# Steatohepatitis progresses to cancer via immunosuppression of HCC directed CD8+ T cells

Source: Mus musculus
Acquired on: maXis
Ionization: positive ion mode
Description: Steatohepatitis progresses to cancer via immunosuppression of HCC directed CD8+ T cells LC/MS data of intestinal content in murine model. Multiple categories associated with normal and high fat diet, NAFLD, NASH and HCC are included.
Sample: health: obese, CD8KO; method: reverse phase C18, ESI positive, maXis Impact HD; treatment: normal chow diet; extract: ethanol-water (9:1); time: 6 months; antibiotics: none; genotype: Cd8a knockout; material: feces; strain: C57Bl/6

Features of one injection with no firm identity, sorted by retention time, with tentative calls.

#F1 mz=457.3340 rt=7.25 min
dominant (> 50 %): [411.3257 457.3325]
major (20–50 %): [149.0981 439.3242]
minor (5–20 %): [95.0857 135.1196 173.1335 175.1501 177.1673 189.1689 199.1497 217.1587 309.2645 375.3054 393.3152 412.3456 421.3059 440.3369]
Neutral losses: H2O to 439.3242, CH2O2 to 411.3257, CH2O2 + H2O to 393.3152. Assigned ions: 439.3242 C29H43O3+, 411.3257 C28H43O2+, 393.3152 C28H41O+, 217.1587 C15H21O+, 173.1335 C13H17+, 95.0857 C7H11+. Ion formula probably C29H45O4+.

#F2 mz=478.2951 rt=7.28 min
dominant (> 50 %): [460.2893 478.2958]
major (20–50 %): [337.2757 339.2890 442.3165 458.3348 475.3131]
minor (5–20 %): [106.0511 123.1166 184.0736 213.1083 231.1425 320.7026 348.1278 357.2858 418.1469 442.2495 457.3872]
Neutral losses: C2H8NO4P to 337.2757. Ion formula probably C23H45NO7P+. This scan alone may not settle the call.

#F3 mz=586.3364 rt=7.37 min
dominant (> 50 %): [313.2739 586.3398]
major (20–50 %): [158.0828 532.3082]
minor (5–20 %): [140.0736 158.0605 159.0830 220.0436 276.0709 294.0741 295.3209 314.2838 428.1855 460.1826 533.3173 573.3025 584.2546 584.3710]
Neutral losses: 3 H2O to 532.3082. Ion C26H53NO11P+, likely [M+H]+ of C26H52NO11P; structure open. This scan alone may not settle the call.

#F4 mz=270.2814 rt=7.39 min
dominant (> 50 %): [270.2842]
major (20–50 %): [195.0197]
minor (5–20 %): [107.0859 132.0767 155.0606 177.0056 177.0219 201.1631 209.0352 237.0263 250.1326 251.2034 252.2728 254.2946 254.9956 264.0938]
Neutral losses: H2O to 252.2728. Formula: undetermined. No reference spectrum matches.

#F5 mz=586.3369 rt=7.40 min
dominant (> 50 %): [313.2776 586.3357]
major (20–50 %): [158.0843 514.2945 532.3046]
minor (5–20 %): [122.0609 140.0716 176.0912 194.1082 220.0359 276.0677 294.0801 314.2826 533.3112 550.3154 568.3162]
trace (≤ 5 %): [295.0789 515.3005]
Neutral losses: 2 H2O to 550.3154, 3 H2O to 532.3046. Fragment formulas: 533.3112 C23H50O11P+, 532.3046 C26H47NO8P+, 514.2945 C26H45NO7P+, 176.0912 C7H14NO4+. Ion C26H53NO11P+, likely [M+H]+ of C26H52NO11P; structure open. Class: Glycerophospholipids.

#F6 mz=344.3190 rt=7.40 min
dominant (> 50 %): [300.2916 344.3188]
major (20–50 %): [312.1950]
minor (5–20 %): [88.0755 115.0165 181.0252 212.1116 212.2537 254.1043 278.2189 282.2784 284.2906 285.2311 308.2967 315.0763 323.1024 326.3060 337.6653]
Neutral losses: H2O to 326.3060, 2 H2O to 308.2967. Ion formula probably C20H42NO3+.

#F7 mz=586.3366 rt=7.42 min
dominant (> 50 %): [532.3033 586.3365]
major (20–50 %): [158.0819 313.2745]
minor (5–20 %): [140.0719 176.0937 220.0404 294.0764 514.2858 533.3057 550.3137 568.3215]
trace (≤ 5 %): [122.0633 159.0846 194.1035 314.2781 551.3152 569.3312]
Neutral losses: H2O to 568.3215, 2 H2O to 550.3137, 3 H2O to 532.3033. Ion C26H53NO11P+, likely [M+H]+ of C26H52NO11P; structure open. This scan alone may not settle the call.

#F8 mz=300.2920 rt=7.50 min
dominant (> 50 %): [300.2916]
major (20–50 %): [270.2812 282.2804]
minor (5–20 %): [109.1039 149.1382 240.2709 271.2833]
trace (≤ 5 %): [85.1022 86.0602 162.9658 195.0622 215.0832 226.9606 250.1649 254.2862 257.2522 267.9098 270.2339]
Neutral losses: H2O to 282.2804, CH2O to 270.2812, CH2O2 to 254.2862, C2H4O2 to 240.2709. Ion C18H38NO2+, likely [M+H]+ of C18H37NO2; structure open.

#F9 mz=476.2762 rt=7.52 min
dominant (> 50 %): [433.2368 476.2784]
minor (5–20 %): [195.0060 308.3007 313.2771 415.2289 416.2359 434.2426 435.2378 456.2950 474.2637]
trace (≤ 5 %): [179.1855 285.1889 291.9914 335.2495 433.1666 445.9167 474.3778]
Likely the lipid LPE 16:0 (C21H44NO7P, [M+Na]+).

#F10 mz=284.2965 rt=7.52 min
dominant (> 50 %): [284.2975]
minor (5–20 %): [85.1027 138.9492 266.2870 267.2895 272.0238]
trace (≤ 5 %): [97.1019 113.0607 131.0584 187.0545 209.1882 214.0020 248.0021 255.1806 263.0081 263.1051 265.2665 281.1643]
Neutral losses: H2O to 266.2870. Ion formula probably C18H38NO+.

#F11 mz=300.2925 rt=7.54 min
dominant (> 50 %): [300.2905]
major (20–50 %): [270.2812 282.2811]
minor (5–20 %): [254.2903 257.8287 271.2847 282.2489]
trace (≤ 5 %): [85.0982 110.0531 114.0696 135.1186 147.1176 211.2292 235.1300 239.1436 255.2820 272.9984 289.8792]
Neutral losses: H2O to 282.2811, CH2O to 270.2812. Ion formula probably C18H38NO2+.

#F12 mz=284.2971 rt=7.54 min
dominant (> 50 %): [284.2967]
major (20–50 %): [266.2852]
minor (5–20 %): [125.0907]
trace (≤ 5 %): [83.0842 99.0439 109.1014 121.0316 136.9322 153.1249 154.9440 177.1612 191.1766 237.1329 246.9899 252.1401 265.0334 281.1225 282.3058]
Neutral losses: H2O to 266.2852. Ion formula probably C18H38NO+.

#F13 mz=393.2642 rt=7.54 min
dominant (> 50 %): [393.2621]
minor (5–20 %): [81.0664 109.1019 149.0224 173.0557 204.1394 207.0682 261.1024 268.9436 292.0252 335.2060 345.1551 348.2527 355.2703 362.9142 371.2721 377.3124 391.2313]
Ion formula probably C23H37O5+. This scan alone may not settle the call.

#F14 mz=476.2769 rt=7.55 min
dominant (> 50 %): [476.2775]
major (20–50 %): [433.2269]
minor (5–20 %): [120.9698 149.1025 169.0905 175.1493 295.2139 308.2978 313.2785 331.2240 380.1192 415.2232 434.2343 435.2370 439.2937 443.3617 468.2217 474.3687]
Composition C21H44NNaO7P+; not identified further. This scan alone may not settle the call.

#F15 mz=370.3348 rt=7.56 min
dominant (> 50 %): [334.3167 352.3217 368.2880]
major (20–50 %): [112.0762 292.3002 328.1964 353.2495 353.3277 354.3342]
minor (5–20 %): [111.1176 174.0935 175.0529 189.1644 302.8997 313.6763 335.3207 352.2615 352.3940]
Neutral losses: H2O to 352.3217. Ion formula probably C22H44NO3+. This scan alone may not settle the call.

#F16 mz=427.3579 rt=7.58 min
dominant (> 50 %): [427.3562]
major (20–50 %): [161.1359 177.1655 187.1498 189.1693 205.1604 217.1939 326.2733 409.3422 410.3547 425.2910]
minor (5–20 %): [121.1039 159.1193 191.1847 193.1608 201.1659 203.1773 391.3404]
Composition C29H47O2+; not identified further.

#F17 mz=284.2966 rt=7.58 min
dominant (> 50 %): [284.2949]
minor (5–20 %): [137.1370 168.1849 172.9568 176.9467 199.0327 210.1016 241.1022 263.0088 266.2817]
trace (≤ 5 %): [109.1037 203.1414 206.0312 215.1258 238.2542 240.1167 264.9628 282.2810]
Neutral losses: C2H6O to 238.2542. Main product ions: 266.2817 C18H36N+, 238.2542 C16H32N+. Ion formula probably C18H38NO+.

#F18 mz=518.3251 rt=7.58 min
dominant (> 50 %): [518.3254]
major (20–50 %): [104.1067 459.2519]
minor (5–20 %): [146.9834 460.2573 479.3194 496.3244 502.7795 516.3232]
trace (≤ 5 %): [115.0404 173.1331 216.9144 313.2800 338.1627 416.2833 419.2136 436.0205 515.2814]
Neutral losses: C3H9N to 459.2519. Fragment formulas: 459.2519 C21H41NaO7P+, 104.1067 C5H14NO+. A weak lead: LPC 16:0, C24H50NO7P, [M+Na]+.

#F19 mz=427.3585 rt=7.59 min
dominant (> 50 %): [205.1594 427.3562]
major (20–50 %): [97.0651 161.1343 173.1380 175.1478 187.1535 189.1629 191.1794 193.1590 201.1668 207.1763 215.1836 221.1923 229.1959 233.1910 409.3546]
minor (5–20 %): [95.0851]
Ion formula probably C29H47O2+.

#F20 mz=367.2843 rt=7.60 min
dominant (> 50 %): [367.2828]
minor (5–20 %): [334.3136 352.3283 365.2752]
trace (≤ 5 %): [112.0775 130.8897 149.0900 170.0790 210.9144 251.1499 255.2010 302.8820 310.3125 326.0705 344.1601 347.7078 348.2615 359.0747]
Ion formula probably C20H40NaO4+. This ion alone may not settle the call.

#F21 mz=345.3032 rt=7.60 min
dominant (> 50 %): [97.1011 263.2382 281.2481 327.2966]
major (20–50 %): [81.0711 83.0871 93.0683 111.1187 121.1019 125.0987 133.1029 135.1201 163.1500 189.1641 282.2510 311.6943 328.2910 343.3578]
Composition C20H41O4+; not identified further. This scan alone may not settle the call.

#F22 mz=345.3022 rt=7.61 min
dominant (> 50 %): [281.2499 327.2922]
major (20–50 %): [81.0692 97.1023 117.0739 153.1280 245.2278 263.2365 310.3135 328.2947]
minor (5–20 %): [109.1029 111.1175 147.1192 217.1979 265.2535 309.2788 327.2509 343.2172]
Neutral losses: H2O to 327.2922, 2 H2O to 309.2788. Ion formula probably C20H41O4+.

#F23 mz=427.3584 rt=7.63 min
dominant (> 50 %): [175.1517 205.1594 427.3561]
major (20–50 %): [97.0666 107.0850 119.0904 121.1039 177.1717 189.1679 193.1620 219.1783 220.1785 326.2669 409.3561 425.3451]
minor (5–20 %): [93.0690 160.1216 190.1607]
Peaks explained: 205.1594 C14H21O+, 107.0850 C8H11+. Ion formula probably C29H47O2+. Some main peaks are unassigned, so the spectrum may be mixed.

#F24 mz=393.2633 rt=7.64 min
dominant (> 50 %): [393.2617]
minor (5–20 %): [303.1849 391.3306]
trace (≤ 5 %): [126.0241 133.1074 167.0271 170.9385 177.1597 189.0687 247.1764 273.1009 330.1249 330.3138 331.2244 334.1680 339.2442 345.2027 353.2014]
Formula: undetermined. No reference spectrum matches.

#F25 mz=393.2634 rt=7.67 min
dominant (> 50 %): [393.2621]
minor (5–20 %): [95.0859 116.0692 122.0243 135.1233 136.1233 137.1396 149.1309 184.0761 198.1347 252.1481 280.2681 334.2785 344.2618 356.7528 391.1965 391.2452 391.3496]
Fragments with one fitting formula: 116.0692 C5H10NO2+, 95.0859 C7H11+. Formula: undetermined. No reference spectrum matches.
